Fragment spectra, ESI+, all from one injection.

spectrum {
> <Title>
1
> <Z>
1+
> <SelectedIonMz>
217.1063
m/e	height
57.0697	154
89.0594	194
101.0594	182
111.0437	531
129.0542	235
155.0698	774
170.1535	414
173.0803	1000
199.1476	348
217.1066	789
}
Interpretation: Tentatively Lactone G (AA-DEG), O=C1CCCCC(=O)OCCOCCO1 or a related isomer (C10H16O5, [M+H]+). (p = 0.53). It comes off at 1.2 min.
Peak formulas, by exact mass: m/z 217.1066 precursor; m/z 173.0803 C8H13O4+; m/z 155.0698 C8H11O3+; m/z 129.0542 C6H9O3+; m/z 111.0437 C6H7O2+; m/z 101.0594 C5H9O2+; m/z 89.0594 C4H9O2+; m/z 57.0697 C4H9+
Possible structures for C10H16O5 [M+H]+ (probability): Lactone G (AA-DEG), O=C1CCCCC(=O)OCCOCCO1, p=0.25; none of these, p=0.75

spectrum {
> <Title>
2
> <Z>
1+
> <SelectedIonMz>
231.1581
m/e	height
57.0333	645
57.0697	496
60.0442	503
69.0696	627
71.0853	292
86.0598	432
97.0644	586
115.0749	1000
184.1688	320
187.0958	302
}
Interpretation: Likely formula C12H22O4 ([M+H]+, ion C12H23O4+). (p = 0.78). It comes off at 1.1 min.
Peak formulas, by exact mass: m/z 187.0958 C9H15O4+; m/z 115.0749 C6H11O2+; m/z 97.0644 C6H9O+; m/z 71.0853 C5H11+; m/z 69.0696 C5H9+; m/z 57.0697 C4H9+; m/z 57.0333 C3H5O+

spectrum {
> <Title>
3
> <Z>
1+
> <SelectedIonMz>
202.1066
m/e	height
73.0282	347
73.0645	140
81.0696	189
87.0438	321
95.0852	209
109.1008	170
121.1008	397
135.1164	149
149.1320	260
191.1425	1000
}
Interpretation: Best ion formula, uncertain: C9H16NO4+. Another ion of the same compound would help confirm this. It comes off at 1.4 min.

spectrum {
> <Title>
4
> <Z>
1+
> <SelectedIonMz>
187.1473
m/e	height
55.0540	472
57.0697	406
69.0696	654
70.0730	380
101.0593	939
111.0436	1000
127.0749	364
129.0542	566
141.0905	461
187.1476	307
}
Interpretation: Best ion formula, uncertain: C14H19+. Another ion of the same compound would help confirm this. Some main peaks are unassigned, so the spectrum may be mixed. It comes off at 1.4 min.

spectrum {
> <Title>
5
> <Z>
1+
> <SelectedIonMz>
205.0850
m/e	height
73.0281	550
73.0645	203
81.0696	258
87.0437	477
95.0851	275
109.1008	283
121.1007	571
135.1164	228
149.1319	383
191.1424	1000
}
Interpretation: Ion formula C12H13O3+; adduct and structure open. Another ion of the same compound would help confirm this. It comes off at 1.3 min.

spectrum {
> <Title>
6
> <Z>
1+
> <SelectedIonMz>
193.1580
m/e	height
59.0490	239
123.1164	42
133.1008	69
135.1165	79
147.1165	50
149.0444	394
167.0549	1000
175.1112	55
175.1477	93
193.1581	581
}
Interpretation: Likely formula C13H20O ([M+H]+, ion C13H21O+). Some main peaks are unassigned, so the spectrum may be mixed. It comes off at 1.4 min.

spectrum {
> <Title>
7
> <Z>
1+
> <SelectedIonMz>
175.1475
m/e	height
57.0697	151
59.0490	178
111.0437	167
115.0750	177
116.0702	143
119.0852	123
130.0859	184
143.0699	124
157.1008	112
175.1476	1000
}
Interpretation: Best ion formula, uncertain: C13H19+. The call may need more than this one scan. It comes off at 1.2 min.

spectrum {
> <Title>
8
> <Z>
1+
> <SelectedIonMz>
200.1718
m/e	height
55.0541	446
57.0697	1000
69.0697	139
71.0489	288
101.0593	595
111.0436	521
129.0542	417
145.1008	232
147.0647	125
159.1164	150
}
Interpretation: No confident formula. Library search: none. It comes off at 1.1 min.

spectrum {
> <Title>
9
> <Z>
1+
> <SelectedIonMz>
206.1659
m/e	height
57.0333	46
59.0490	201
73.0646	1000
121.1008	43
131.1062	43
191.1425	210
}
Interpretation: No confident formula. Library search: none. It comes off at 1.4 min.

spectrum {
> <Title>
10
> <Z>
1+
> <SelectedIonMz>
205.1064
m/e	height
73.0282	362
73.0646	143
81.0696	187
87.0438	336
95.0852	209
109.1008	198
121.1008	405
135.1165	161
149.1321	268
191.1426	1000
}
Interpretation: Ion formula C9H17O5+; adduct and structure open. Another ion of the same compound would help confirm this. It comes off at 1.4 min.

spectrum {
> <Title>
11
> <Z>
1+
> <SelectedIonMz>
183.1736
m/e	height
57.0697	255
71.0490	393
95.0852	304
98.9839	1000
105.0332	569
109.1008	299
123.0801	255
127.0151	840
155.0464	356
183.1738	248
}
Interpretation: Likely formula C12H22O ([M+H]+, ion C12H23O+). Some main peaks are unassigned, so the spectrum may be mixed. It comes off at 1.3 min.

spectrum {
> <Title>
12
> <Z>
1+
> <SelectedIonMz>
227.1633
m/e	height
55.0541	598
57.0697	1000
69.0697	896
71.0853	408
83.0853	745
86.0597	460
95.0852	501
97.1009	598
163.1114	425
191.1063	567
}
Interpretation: Likely formula C13H22O3 ([M+H]+, ion C13H23O3+). (p = 0.83). It comes off at 1.1 min.
Peak formulas, by exact mass: m/z 163.1114 C11H15O+; m/z 97.1009 C7H13+; m/z 95.0852 C7H11+; m/z 83.0853 C6H11+; m/z 71.0853 C5H11+; m/z 69.0697 C5H9+; m/z 57.0697 C4H9+; m/z 55.0541 C4H7+

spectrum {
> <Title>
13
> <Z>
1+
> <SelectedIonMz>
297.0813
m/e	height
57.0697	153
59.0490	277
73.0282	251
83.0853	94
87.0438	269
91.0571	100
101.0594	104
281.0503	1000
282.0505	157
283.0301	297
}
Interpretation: By mass alone: 101.0594 C5H9O2+, 87.0438 C4H7O2+, 83.0853 C6H11+, 73.0282 C3H5O2+, 59.0490 C3H7O+, 57.0697 C4H9+. No confident formula. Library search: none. It comes off at 1.4 min.

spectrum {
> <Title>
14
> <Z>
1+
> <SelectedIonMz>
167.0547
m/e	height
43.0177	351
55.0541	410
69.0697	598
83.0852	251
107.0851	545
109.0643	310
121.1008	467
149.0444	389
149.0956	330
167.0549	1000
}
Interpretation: Mass differences fit H2O to 149.0444. By mass alone: 43.0177 C2H3O+. No confident formula. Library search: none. It comes off at 1.3 min.

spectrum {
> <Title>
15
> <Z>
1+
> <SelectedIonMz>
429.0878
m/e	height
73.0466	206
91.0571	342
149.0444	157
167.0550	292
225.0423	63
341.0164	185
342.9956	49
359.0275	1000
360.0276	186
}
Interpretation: Reads as siloxane background ion. (p = 0.95). It comes off at 1.4 min.

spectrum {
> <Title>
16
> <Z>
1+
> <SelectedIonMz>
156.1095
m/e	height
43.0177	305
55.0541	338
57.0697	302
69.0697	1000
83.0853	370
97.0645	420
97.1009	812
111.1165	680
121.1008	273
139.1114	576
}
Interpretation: Likely formula C9H14O2 ([M+H]+, ion C9H15O2+). The selected precursor is its M+1 isotope peak. (p = 0.91). It comes off at 1.3 min.

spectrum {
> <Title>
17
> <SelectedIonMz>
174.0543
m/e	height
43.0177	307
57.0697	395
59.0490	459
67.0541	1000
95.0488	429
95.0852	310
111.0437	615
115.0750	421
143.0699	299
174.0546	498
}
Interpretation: Best ion formula, uncertain: C10H8NO2+. It comes off at 1.2 min.

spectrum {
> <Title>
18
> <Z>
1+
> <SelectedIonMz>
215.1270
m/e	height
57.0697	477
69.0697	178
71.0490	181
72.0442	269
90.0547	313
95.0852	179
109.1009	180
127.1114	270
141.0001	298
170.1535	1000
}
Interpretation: Likely formula C11H18O4 ([M+H]+, ion C11H19O4+). It comes off at 1.4 min.

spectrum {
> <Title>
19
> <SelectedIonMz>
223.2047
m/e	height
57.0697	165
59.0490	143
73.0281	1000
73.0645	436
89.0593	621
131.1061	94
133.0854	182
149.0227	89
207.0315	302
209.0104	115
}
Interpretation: Likely formula C15H26O ([M+H]+, ion C15H27O+). Some main peaks are unassigned, so the spectrum may be mixed. It comes off at 1.3 min.

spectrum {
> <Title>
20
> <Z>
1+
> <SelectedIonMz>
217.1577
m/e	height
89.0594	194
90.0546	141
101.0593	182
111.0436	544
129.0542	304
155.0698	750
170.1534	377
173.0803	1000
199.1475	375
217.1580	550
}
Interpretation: Best ion formula, uncertain: C15H21O+. Some main peaks are unassigned, so the spectrum may be mixed. It comes off at 1.3 min.

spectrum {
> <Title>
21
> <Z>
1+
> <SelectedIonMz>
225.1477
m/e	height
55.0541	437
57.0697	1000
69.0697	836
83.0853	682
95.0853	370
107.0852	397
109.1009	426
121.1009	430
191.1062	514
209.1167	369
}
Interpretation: Likely formula C13H20O3 ([M+H]+, ion C13H21O3+). (p = 0.78). It comes off at 1.3 min.
Peak formulas, by exact mass: m/z 209.1167 C12H17O3+; m/z 191.1062 C12H15O2+; m/z 121.1009 C9H13+; m/z 109.1009 C8H13+; m/z 107.0852 C8H11+; m/z 95.0853 C7H11+; m/z 83.0853 C6H11+; m/z 69.0697 C5H9+; m/z 57.0697 C4H9+; m/z 55.0541 C4H7+

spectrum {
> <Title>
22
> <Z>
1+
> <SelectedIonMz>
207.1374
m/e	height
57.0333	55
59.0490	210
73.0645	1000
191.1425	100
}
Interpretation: Best ion formula, uncertain: C13H19O2+. (p = 0.84). It comes off at 1.4 min.
Peak formulas, by exact mass: m/z 73.0645 C4H9O+; m/z 59.0490 C3H7O+; m/z 57.0333 C3H5O+

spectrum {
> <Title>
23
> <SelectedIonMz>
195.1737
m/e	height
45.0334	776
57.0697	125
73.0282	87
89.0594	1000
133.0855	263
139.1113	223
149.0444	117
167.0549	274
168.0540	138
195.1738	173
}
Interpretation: Likely formula C13H22O ([M+H]+, ion C13H23O+). It comes off at 1.4 min.

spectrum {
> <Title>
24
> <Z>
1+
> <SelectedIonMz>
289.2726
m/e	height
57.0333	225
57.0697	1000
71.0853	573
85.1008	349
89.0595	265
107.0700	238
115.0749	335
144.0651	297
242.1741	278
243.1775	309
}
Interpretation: Best ion formula, uncertain: C17H37O3+. (p = 0.57). It comes off at 1.1 min.
Peak formulas, by exact mass: m/z 115.0749 C6H11O2+; m/z 107.0700 C4H11O3+; m/z 85.1008 C6H13+; m/z 71.0853 C5H11+; m/z 57.0697 C4H9+; m/z 57.0333 C3H5O+

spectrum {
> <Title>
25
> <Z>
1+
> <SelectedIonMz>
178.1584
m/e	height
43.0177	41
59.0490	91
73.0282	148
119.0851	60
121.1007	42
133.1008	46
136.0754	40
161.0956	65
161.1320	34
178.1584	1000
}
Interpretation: Likely formula C12H19N ([M+H]+, ion C12H20N+). It comes off at 1.1 min.

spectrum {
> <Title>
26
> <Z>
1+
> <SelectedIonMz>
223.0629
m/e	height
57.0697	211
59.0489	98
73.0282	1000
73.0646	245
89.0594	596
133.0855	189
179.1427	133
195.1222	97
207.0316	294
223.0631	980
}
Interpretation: By mass alone: 89.0594 C4H9O2+, 73.0646 C4H9O+, 73.0282 C3H5O2+, 59.0489 C3H7O+, 57.0697 C4H9+. Possible markers: 89.0594 (polyethylene glycol unit). No confident formula. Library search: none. It comes off at 1.4 min.

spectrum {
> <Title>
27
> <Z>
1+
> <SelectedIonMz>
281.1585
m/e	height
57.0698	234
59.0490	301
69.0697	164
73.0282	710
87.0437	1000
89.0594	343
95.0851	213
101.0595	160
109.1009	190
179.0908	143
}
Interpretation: Best ion formula, uncertain: C12H25O7+. (p = 0.81). It comes off at 1.2 min.
Peak formulas, by exact mass: m/z 179.0908 C7H15O5+; m/z 109.1009 C8H13+; m/z 101.0595 C5H9O2+; m/z 95.0851 C7H11+; m/z 89.0594 C4H9O2+; m/z 87.0437 C4H7O2+; m/z 73.0282 C3H5O2+; m/z 69.0697 C5H9+; m/z 59.0490 C3H7O+; m/z 57.0698 C4H9+

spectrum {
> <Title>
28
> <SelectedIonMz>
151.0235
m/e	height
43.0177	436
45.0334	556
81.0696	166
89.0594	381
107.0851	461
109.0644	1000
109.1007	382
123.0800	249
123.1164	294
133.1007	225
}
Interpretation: By mass alone: 45.0334 C2H5O+, 43.0177 C2H3O+. No confident formula. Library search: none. It comes off at 1.3 min.

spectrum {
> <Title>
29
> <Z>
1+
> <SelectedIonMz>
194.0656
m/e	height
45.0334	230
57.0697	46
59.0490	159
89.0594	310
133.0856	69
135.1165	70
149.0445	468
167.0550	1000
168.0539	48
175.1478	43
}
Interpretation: Likely magnesium adduct ion: MgC8H12NO3+. (p = 0.85). It comes off at 1.3 min.

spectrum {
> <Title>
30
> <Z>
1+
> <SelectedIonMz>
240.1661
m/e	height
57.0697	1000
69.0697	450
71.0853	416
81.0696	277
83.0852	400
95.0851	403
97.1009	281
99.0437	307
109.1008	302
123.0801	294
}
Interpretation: By mass alone: 97.1009 C7H13+, 83.0852 C6H11+, 71.0853 C5H11+, 69.0697 C5H9+, 57.0697 C4H9+. No confident formula. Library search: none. It comes off at 1.1 min.

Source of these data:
Organism: Archangium primigenium
Acquired on: Orbitrap Fusion
Sample metadata: method: Orbitrap Fusion
Data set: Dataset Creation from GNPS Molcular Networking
